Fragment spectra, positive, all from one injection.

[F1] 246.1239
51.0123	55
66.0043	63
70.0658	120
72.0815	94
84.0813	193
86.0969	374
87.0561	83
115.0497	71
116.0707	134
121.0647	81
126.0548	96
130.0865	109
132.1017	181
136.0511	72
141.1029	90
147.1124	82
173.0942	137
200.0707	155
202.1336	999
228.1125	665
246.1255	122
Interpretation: Likely formula C13H15N3O2 ([M+H]+, ion C13H16N3O2+). (p = 0.74). Retention time: 0.7 min.
Peak assignments: m/z 246.1255 C13H16N3O2+ precursor; m/z 228.1125 C13H14N3O+; m/z 202.1336 C12H16N3+; m/z 200.0707 C12H10NO2+; m/z 173.0942 C10H11N3+•; m/z 141.1029 C7H13N2O+; m/z 136.0511 C6H6N3O+; m/z 130.0865 C6H12NO2+; m/z 126.0548 C6H8NO2+; m/z 121.0647 C8H9O+; m/z 116.0707 C5H10NO2+; m/z 115.0497 C4H7N2O2+; m/z 87.0561 C3H7N2O+; m/z 86.0969 C5H12N+; m/z 84.0813 C5H10N+; m/z 72.0815 C4H10N+; m/z 70.0658 C4H8N+

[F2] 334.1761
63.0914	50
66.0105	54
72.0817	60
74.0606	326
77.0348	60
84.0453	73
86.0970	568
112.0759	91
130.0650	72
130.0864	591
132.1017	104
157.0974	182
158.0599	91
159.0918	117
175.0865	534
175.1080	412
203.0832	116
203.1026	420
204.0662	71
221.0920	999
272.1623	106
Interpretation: Likely formula C17H23N3O4 ([M+H]+, ion C17H24N3O4+). (p = 0.77). Retention time: 1.0 min.
Structure candidates for C17H23N3O4 [M+H]+, most likely first: 0.14 CC(C)CC(NC(=O)C(N)CC1C(=O)Nc2ccccc21)C(=O)O; 0.07 CC(C)CC(N)C(=O)NC(CC1C(=O)Nc2ccccc21)C(=O)O (in silico); 0.79 something else
Peak assignments: m/z 221.0920 C11H13N2O3+; m/z 204.0662 C11H10NO3+; m/z 203.1026 C8H15N2O4+; m/z 175.1080 C7H15N2O3+; m/z 175.0865 C10H11N2O+; m/z 159.0918 C10H11N2+; m/z 158.0599 C10H8NO+; m/z 157.0974 C7H13N2O2+; m/z 132.1017 C6H14NO2+; m/z 130.0864 C6H12NO2+; m/z 130.0650 C9H8N+; m/z 112.0759 C6H10NO+; m/z 86.0970 C5H12N+; m/z 84.0453 C4H6NO+; m/z 74.0606 C3H8NO+; m/z 72.0817 C4H10N+

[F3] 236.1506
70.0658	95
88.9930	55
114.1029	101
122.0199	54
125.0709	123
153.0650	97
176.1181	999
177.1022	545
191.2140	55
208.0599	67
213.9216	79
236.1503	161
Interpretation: Candidate ion formulas, none certain: C11H18N5O+, score 0.71. Assuming C11H18N5O+: fragment formulas: 177.1022 C10H13N2O+, 176.1181 C10H14N3+, 125.0709 C6H9N2O+, 114.1029 C5H12N3+, 70.0658 C4H8N+. Retention time: 2.1 min.

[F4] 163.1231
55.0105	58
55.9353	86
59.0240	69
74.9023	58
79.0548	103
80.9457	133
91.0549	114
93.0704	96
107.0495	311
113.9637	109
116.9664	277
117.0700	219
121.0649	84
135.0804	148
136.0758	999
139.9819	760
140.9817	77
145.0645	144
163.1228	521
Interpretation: The ion is C10H15N2+. Possibly formed in the source. Some main peaks are unassigned, so the spectrum may be mixed. Retention time: 2.1 min.

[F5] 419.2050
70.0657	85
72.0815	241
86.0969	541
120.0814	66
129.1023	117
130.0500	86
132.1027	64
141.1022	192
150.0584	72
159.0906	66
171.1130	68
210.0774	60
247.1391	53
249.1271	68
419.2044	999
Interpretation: Small ions: 171.1130 C8H15N2O2+, 141.1022 C7H13N2O+, 130.0500 C5H8NO3+, 129.1023 C6H13N2O+, 120.0814 C8H10N+, 86.0969 C5H12N+, 70.0657 C4H8N+. Possible markers: 86.0969 (leucine or isoleucine immonium), 70.0657 (proline immonium). Retention time: 2.6 min.

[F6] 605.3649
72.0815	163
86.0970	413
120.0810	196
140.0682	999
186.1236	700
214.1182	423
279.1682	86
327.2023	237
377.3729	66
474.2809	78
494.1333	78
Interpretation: Likely formula C30H48N6O7 ([M+H]+, ion C30H49N6O7+). (p = 0.96). Retention time: 3.7 min.
Peak assignments: m/z 327.2023 C15H27N4O4+; m/z 214.1182 C9H16N3O3+; m/z 186.1236 C8H16N3O2+; m/z 120.0810 C8H10N+; m/z 86.0970 C5H12N+; m/z 72.0815 C4H10N+

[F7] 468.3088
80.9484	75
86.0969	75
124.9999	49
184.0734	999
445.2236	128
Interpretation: The ion is C22H47NO7P+. Likely class: Glycerophospholipids. This scan alone may not settle the call. (p = 0.95). Retention time: 5.5 min.
Peak assignments: m/z 184.0734 C5H15NO4P+; m/z 124.9999 C2H6O4P+; m/z 86.0969 C5H12N+

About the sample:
Source: Rattus norvegicus
Instrument: Q Exactive
Study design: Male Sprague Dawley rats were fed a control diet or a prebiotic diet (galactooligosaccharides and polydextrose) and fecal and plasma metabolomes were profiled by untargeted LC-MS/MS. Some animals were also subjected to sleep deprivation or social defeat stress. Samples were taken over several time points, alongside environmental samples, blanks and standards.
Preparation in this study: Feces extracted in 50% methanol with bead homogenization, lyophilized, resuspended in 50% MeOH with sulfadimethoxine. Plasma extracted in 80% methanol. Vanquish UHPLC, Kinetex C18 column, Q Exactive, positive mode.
Sample metadata: strain: Sprague Dawley; treatment: control diet; extract: methanol-water methanol-water (1:1); method: C18 reverse phase, positive mode, Q Exactive; sleep: sleep deprivation; latitude and longitude as deposited: 42.06 N, 87.67 W; time: time point 4; material: feces
Study: ONR Primary - Stool and Plasma
Tags: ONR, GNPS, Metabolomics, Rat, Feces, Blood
